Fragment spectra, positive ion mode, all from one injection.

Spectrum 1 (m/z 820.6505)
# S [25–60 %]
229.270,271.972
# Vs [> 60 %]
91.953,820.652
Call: Best ion formula, uncertain: C47H92NNaO6P+. Another ion of the same compound would help confirm this. Some main peaks are unassigned, so the spectrum may be mixed. RT = 1140 s Energy setting: 27.5.

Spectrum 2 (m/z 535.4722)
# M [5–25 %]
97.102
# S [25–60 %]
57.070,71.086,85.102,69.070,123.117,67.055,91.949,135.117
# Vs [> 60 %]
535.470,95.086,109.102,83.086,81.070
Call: C34H63O4+; most likely C34H64O5 as [M+H-H2O]+. No structure assigned. Likely class: Glycerolipids. (p = 0.79). RT = 1146 s Energy setting: 27.5.
Peak assignments: 535.470 C34H63O4+ precursor; 135.117 C10H15+; 123.117 C9H15+; 109.102 C8H13+; 97.102 C7H13+; 95.086 C7H11+; 85.102 C6H13+; 83.086 C6H11+; 81.070 C6H9+; 71.086 C5H11+; 69.070 C5H9+; 67.055 C5H7+; 57.070 C4H9+

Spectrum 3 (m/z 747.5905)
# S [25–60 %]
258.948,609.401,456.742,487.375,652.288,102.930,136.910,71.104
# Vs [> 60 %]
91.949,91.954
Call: Best ion formula, uncertain: C44H84KO6+. Another ion of the same compound would help confirm this. Some main peaks are unassigned, so the spectrum may be mixed. RT = 1146 s Energy setting: 27.5.

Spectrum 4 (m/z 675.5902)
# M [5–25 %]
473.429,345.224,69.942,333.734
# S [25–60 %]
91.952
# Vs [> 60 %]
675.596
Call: Likely inorganic or metal-containing ion. (p = 0.65). RT = 1147 s Energy setting: 27.5.

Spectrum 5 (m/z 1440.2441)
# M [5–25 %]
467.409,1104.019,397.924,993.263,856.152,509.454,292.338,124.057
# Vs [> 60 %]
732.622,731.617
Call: Best ion formula, uncertain: C88H168NaO12+. Another ion of the same compound would help confirm this. Some main peaks are unassigned, so the spectrum may be mixed. RT = 1149 s Energy setting: 27.5.

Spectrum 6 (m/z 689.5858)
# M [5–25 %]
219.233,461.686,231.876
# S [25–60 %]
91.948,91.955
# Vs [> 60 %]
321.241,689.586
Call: Probably CE 20:4;O, C47H76O3, as [M+H]+. Another ion of the same compound would help confirm this. (p = 0.72). RT = 1149 s Energy setting: 27.5.
Peak assignments: 689.586 C47H77O3+ precursor; 321.241 C20H33O3+

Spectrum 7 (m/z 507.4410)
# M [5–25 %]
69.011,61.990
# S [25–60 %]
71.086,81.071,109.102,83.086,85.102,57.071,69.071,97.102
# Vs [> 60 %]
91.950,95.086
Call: Low-mass fragments fit 109.102 C8H13+, 97.102 C7H13+, 95.086 C7H11+, 85.102 C6H13+, 83.086 C6H11+, 81.071 C6H9+, 71.086 C5H11+, 69.071 C5H9+, 57.071 C4H9+. No formula scored well. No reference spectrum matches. RT = 1149 s Energy setting: 27.5.

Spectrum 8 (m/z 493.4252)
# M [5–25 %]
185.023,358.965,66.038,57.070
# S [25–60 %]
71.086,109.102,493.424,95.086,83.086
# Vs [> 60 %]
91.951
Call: Best ion formula, uncertain: C31H57O4+. A better scan would help confirm this. RT = 1149 s Energy setting: 27.5.

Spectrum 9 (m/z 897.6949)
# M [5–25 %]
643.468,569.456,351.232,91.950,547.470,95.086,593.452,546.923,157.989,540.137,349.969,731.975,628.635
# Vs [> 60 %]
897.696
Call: C57H94NaO6+; most likely C57H94O6 as [M+Na]+. No structure assigned. Likely class: Glycerolipids. A better scan would help confirm this. (p = 0.88). RT = 1151 s Energy setting: 27.5.
Peak assignments: 897.696 C57H94NaO6+ precursor; 643.468 C41H64NaO4+; 593.452 C37H62NaO4+; 95.086 C7H11+

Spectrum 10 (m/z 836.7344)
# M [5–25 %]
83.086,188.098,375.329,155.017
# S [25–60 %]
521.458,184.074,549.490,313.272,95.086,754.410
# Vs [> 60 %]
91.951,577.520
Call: Low-mass fragments fit 95.086 C7H11+, 83.086 C6H11+. No formula scored well. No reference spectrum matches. RT = 1155 s Energy setting: 27.5.

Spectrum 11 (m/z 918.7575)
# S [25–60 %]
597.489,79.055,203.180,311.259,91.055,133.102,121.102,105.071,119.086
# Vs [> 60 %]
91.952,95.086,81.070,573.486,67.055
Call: Ion formula C59H100NO6+; adduct and structure open. (p = 0.93). RT = 1155 s Energy setting: 27.5.
Peak assignments: 597.489 C39H65O4+; 573.486 C37H65O4+; 311.259 C19H35O3+; 203.180 C15H23+; 133.102 C10H13+; 121.102 C9H13+; 119.086 C9H11+; 105.071 C8H9+; 95.086 C7H11+; 91.055 C7H7+; 81.070 C6H9+; 79.055 C6H7+; 67.055 C5H7+

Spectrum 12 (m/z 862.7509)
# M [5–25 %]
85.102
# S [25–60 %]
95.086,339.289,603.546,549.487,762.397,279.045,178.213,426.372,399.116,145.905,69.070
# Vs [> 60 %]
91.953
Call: Low-mass fragments fit 95.086 C7H11+, 85.102 C6H13+, 69.070 C5H9+. No formula scored well. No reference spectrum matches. RT = 1155 s Energy setting: 27.5.

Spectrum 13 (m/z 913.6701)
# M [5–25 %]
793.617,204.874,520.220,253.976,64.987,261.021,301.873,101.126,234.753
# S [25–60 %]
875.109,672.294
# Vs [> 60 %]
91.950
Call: Best ion formula, uncertain: C57H94KO6+. Another ion of the same compound would help confirm this. Some main peaks are unassigned, so the spectrum may be mixed. RT = 1155 s Energy setting: 27.5.

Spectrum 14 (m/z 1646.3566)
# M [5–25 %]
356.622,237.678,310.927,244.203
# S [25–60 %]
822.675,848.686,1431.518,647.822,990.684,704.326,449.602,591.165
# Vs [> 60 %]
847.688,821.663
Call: Best ion formula, uncertain: C106H181O12+. Another ion of the same compound would help confirm this. Some main peaks are unassigned, so the spectrum may be mixed. RT = 1164 s Energy setting: 27.5.

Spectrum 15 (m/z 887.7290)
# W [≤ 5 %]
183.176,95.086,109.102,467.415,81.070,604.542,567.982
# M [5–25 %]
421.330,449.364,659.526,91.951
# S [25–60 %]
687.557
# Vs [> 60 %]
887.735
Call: C53H100NaO8+; most likely C53H100O8 as [M+Na]+. No structure assigned. Another ion of the same compound would help confirm this. (p = 0.80). RT = 1167 s Energy setting: 27.5.
Peak assignments: 887.735 C53H100NaO8+ precursor; 687.557 C41H76NaO6+; 659.526 C39H72NaO6+; 467.415 C29H55O4+; 183.176 C12H23O+; 109.102 C8H13+; 95.086 C7H11+; 81.070 C6H9+

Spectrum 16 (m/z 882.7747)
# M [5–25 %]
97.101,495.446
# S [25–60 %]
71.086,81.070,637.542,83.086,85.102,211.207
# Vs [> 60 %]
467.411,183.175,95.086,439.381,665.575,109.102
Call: C53H104NO8+; most likely C53H100O8 as [M+NH4]+. No structure assigned. (p = 0.85). RT = 1169 s Energy setting: 27.5.
Ranked candidates for C53H100O8 [M+NH4]+: CCCCCCCCCCCC(=O)OCC(COC(=O)CCCCCCCCCCC)(COC(=O)CCCCCCCCCCC)COC(=O)CCCCCCCCCCC 0.27; CCCCCCCCCC(C)C(=O)OCC(COC(=O)C(C)CCCCCCCCC)(COC(=O)C(C)CCCCCCCCC)COC(=O)C(C)CCCCCCCCC 0.06; none of these 0.67
Peak assignments: 665.575 C41H77O6+; 637.542 C39H73O6+; 495.446 C31H59O4+; 467.411 C29H55O4+; 439.381 C27H51O4+; 211.207 C14H27O+; 183.175 C12H23O+; 109.102 C8H13+; 97.101 C7H13+; 95.086 C7H11+; 85.102 C6H13+; 83.086 C6H11+; 81.070 C6H9+; 71.086 C5H11+

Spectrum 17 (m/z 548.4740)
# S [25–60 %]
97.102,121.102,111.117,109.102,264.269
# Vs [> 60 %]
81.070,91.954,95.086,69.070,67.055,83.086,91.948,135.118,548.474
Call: Best ion formula, uncertain: C35H63O4+. The selected precursor is its M+1 isotope peak. (p = 0.54). RT = 1169 s Energy setting: 27.5.

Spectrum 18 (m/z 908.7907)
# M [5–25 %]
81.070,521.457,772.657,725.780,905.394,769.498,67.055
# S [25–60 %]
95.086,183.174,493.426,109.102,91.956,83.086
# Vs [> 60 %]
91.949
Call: Low-mass fragments fit 109.102 C8H13+, 95.086 C7H11+, 83.086 C6H11+, 81.070 C6H9+, 67.055 C5H7+. No formula scored well. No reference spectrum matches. RT = 1170 s Energy setting: 27.5.

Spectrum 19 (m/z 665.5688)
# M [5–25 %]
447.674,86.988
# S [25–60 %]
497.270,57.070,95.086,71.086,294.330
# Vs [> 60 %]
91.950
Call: Best ion formula, uncertain: C41H77O6+. A better scan would help confirm this. Some main peaks are unassigned, so the spectrum may be mixed. RT = 1170 s Energy setting: 27.5.

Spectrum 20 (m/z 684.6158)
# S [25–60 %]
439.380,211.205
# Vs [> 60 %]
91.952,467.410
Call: Ion formula C41H82NO6+; adduct and structure open. (p = 0.97). RT = 1170 s Energy setting: 27.5.
Peak assignments: 467.410 C29H55O4+; 439.380 C27H51O4+; 211.205 C14H27O+

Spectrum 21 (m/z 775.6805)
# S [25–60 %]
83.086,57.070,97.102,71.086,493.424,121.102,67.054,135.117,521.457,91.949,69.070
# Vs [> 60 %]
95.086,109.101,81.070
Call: Low-mass fragments fit 121.102 C9H13+, 109.101 C8H13+, 97.102 C7H13+, 95.086 C7H11+, 83.086 C6H11+, 81.070 C6H9+, 71.086 C5H11+, 69.070 C5H9+, 67.054 C5H7+, 57.070 C4H9+. No formula scored well. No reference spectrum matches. RT = 1173 s Energy setting: 27.5.

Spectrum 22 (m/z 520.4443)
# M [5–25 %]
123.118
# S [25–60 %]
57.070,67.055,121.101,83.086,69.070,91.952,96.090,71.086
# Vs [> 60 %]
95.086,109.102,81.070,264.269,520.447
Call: Best ion formula, uncertain: C33H59O4+. RT = 1175 s Energy setting: 27.5.

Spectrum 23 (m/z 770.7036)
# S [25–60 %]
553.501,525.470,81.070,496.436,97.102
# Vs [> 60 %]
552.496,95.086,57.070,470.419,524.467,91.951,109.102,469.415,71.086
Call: Low-mass fragments fit 109.102 C8H13+, 97.102 C7H13+, 95.086 C7H11+, 81.070 C6H9+, 71.086 C5H11+, 57.070 C4H9+. No formula scored well. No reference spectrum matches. RT = 1177 s Energy setting: 27.5.

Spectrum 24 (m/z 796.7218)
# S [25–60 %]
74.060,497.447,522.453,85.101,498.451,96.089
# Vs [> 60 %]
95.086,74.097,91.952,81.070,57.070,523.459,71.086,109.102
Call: Low-mass fragments fit 109.102 C8H13+, 95.086 C7H11+, 85.101 C6H13+, 81.070 C6H9+, 74.097 C4H12N+, 74.060 C3H8NO+, 71.086 C5H11+, 57.070 C4H9+. No formula scored well. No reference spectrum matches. RT = 1177 s Energy setting: 27.5.

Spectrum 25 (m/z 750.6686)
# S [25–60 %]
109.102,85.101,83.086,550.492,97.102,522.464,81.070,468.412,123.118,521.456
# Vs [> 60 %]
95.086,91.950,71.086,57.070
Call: Best ion formula, uncertain: C47H89O6+. RT = 1178 s Energy setting: 27.5.

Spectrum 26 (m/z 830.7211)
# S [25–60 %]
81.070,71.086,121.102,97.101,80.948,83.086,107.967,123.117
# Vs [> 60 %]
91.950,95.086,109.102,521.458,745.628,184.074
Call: Low-mass fragments fit 123.117 C9H15+, 121.102 C9H13+, 109.102 C8H13+, 97.101 C7H13+, 95.086 C7H11+, 83.086 C6H11+, 81.070 C6H9+, 71.086 C5H11+. No formula scored well. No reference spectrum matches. RT = 1178 s Energy setting: 27.5.

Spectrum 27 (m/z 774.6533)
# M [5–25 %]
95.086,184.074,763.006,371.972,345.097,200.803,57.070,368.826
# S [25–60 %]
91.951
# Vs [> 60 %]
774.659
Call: Low-mass fragments fit 95.086 C7H11+, 57.070 C4H9+. No formula scored well. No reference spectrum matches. RT = 1178 s Energy setting: 27.5.

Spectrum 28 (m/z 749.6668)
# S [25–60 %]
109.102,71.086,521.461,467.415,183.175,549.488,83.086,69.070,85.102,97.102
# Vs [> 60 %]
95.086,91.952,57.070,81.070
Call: Low-mass fragments fit 109.102 C8H13+, 97.102 C7H13+, 95.086 C7H11+, 85.102 C6H13+, 83.086 C6H11+, 81.070 C6H9+, 71.086 C5H11+, 69.070 C5H9+, 57.070 C4H9+. No formula scored well. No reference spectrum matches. RT = 1178 s Energy setting: 27.5.

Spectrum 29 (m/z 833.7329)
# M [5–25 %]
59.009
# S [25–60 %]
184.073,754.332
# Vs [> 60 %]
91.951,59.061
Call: Ion formula C51H97N2O6+; adduct and structure open. Another ion of the same compound would help confirm this. Some main peaks are unassigned, so the spectrum may be mixed. RT = 1178 s Energy setting: 27.5.

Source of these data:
Organism: Mus musculus
Acquired on: Thermo Q Exactive Orbitrap
Study design: Mice on different diets (control, high-fat diet, linoleic acid-enriched diet) were treated with dimethyl fumarate or vehicle in an EAE model of multiple sclerosis. Plasma lipidomics tests how diet changes the response to dimethyl fumarate.
Medium: linoleic acid-enriched diet
Treatment: vehicle
Material: blood plasma
Sample: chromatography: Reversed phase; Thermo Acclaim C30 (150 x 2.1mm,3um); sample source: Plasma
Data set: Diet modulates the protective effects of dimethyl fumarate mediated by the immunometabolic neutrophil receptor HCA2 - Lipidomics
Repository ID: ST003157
